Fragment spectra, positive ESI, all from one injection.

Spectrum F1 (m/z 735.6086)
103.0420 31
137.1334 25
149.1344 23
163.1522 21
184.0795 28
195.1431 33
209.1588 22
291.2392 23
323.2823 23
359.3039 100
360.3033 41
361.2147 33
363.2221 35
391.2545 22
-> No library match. No formula scored well. Small ions: 149.1344 C11H17+, 137.1334 C10H17+. Eluted at 10.1 min.

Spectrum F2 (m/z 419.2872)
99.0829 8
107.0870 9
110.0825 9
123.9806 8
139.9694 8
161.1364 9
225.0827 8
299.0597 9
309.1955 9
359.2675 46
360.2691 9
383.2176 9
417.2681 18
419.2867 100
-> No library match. No formula scored well. Neutral losses: C2H4O2 to 359.2675. Small ions: 107.0870 C8H11+. Eluted at 9.4 min.

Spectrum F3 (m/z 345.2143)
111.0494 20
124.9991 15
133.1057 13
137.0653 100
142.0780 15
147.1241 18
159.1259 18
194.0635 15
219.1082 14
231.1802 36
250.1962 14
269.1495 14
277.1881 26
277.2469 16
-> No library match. No formula scored well. Small ions: 147.1241 C5H15N4O+. Eluted at 8.5 min.

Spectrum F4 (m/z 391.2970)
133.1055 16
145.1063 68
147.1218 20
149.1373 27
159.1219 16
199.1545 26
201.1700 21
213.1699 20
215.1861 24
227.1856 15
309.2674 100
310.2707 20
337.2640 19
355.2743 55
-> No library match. No formula scored well. Neutral losses: 2 H2O to 355.2743, 3 H2O to 337.2640. Eluted at 7.9 min.

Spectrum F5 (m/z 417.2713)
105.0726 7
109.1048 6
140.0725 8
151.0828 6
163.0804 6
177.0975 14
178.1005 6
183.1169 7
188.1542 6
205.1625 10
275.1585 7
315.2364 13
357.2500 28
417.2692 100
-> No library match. No formula scored well. Neutral losses: C2H4O2 to 357.2500. Small ions: 140.0725 C7H10NO2+. Eluted at 10.0 min.

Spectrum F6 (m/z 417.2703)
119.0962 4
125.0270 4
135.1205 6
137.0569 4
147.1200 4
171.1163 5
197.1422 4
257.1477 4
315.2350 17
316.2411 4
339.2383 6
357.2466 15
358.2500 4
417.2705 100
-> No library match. No formula scored well. Neutral losses: C2H4O2 to 357.2466. Eluted at 9.9 min.

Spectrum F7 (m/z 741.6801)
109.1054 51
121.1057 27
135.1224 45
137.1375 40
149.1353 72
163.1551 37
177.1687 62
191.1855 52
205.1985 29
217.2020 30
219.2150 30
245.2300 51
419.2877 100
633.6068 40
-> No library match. No formula scored well. Small ions: 163.1551 C6H19N4O+. Eluted at 9.5 min.

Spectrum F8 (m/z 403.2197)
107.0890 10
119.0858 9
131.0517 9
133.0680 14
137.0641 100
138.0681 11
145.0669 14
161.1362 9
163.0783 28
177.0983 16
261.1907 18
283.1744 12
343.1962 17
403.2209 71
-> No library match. No formula scored well. Neutral losses: C2H4O2 to 343.1962. Eluted at 9.3 min.

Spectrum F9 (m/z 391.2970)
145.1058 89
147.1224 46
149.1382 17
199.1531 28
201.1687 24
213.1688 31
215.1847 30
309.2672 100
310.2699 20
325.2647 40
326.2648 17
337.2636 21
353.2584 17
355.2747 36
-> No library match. No formula scored well. Neutral losses: 2 H2O to 355.2747, 3 H2O to 337.2636. Small ions: 149.1382 C5H17N4O+. Eluted at 8.0 min.

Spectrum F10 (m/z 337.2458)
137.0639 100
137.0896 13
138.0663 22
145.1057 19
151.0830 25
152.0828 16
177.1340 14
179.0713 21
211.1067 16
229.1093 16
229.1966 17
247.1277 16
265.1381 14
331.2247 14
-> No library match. No formula scored well. Eluted at 8.6 min.

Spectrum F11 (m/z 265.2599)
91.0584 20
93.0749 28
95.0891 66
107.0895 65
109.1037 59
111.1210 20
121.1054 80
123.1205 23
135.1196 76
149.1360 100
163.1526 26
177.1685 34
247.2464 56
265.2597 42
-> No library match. No formula scored well. Eluted at 10.3 min.

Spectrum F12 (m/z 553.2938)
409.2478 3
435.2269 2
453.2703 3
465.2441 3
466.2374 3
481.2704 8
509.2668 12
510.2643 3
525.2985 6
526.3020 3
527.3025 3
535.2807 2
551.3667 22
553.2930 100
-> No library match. No formula scored well. Neutral losses: H2O to 535.2807, CO to 525.2985. Eluted at 10.2 min.

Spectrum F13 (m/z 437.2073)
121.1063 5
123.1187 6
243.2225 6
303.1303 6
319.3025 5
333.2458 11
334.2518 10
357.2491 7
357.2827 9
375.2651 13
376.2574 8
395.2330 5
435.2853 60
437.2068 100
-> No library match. No formula scored well. Neutral losses: SO3 to 357.2491. Small ions: 123.1187 C9H15+. Eluted at 8.4 min.

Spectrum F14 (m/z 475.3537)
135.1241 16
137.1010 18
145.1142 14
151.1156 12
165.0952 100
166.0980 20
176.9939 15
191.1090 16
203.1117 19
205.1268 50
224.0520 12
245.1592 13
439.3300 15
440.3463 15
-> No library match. No formula scored well. Neutral losses: 2 H2O to 439.3300. Eluted at 9.3 min.

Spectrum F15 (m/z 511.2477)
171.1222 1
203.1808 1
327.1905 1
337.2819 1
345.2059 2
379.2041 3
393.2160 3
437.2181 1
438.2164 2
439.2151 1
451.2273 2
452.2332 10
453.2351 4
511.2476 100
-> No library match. No formula scored well. Neutral losses: C2H4O2 to 451.2273, C5H8O4 to 379.2041. Eluted at 9.5 min.

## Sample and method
Organism or sample type: Homo sapiens
MS platform: maXis
Study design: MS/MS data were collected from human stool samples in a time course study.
Method: maXis instrument, MS/MS
Material: stool
Data set: Human Stool Study from Human Stool
